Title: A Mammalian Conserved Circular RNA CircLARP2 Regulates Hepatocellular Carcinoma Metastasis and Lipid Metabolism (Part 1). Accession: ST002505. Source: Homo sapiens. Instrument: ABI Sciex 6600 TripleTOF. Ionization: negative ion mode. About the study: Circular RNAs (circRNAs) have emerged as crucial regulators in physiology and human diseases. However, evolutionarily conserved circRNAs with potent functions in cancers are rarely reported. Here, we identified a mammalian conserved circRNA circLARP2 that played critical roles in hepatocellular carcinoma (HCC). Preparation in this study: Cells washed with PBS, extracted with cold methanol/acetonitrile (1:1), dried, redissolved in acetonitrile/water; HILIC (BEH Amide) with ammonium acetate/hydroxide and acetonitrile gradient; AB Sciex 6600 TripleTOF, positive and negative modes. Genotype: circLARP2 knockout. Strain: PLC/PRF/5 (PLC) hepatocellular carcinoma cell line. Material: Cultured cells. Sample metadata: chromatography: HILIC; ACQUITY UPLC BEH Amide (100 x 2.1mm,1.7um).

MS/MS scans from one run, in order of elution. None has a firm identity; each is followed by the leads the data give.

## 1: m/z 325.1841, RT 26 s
	183.0111, int 9.2 = C8H7O3S-
	184.0180, int 1.6
	197.0283, int 0.5 = C9H9O3S-
	311.1696, int 8.0 = C17H27O3S- (CH2 lost)
	325.1821, int 100.0 = C18H29O3S- precursor
Best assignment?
[M-H]- of C18H30O3S; probably Dodecylbenzenesulfonic acid, CCCCCCCCCCCCc1ccc(S(=O)(=O)O)cc1 or a near isomer. Class: Benzene and substituted derivatives. Confidence 0.72.
Possible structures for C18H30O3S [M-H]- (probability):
  4-dodecan-2-ylbenzenesulfonic acid, CCCCCCCCCCC(C)c1ccc(S(=O)(=O)O)cc1, p=0.13
  Dodecylbenzenesulfonic acid, CCCCCCCCCCCCc1ccc(S(=O)(=O)O)cc1, p=0.10
  4-dodecan-3-ylbenzenesulfonic acid, CCCCCCCCCC(CC)c1ccc(S(=O)(=O)O)cc1, p=0.07
  something else, p=0.70

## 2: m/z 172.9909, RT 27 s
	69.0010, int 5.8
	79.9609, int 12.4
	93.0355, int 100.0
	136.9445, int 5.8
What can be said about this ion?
The ion is C6H5O4S-. A better scan would help confirm this.

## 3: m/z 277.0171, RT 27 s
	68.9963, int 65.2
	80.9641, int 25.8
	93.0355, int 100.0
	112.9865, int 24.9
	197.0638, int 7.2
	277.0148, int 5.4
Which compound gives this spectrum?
The ion is C13H9O5S-. A better scan would help confirm this.

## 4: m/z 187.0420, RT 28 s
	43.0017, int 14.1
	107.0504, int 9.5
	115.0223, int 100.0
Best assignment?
Candidate ion formulas, none certain: C8H11O3S-, score 0.25.

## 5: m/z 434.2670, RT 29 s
	59.0157, int 4.2
	374.2422, int 100.0 = C21H32N3O3- (C2H4O2 lost)
	375.2514, int 7.1
	390.2354, int 9.7
Identity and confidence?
Ion C23H36N3O5-, likely [M+CH3COO]- of C21H33N3O3; structure open. Class: Benzene and substituted derivatives. Confidence 0.78.
Possible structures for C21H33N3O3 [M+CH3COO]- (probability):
  CC(C)(C)C(=O)Nc1cc(NC(=O)C(C)(C)C)cc(NC(=O)C(C)(C)C)c1, p=0.49
  N-[3,5-bis(3-methylbutanoylamino)phenyl]-3-methylbutanamide, CC(C)CC(=O)Nc1cc(NC(=O)CC(C)C)cc(NC(=O)CC(C)C)c1, p=0.04
  something else, p=0.47

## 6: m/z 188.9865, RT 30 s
	43.0017, int 4.7
	53.0407, int 4.7 = C4H5-
	79.9571, int 20.4
	80.9641, int 19.3 = HO3S-
	81.9508, int 4.7
	81.9584, int 4.7
	82.9524, int 28.7
	107.0504, int 21.6
	108.0223, int 44.6 = C6H4O2-•
	109.0294, int 100.0 = C6H5O2- (SO3 lost)
	115.0208, int 7.1
	117.0232, int 9.4
	128.0468, int 4.7
	130.0660, int 11.8
What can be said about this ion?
Ion C6H5O5S-, likely [M-H]- of C6H6O5S; structure open. Confidence 0.86.
Possible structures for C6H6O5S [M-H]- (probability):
  Dobesilic acid, O=S(=O)(O)c1cc(O)ccc1O, p=0.25
  Quinol sulfate, O=S(=O)(O)Oc1ccc(O)cc1, p=0.16
  something else, p=0.59

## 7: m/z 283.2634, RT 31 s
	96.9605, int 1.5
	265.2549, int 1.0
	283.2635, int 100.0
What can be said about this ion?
Best ion formula, uncertain: C18H35O2-.

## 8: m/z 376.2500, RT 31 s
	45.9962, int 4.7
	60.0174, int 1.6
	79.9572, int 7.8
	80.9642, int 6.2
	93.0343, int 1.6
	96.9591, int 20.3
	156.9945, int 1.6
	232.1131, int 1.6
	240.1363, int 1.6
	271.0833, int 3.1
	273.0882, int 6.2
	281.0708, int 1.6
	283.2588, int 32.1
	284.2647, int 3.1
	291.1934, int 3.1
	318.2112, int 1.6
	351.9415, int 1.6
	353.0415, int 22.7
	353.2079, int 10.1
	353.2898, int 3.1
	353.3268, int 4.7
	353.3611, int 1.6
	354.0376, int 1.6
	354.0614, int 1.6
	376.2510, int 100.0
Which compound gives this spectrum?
Best ion formula, uncertain: C21H32N3O3-. What was isolated is the M+2 isotope of that ion.
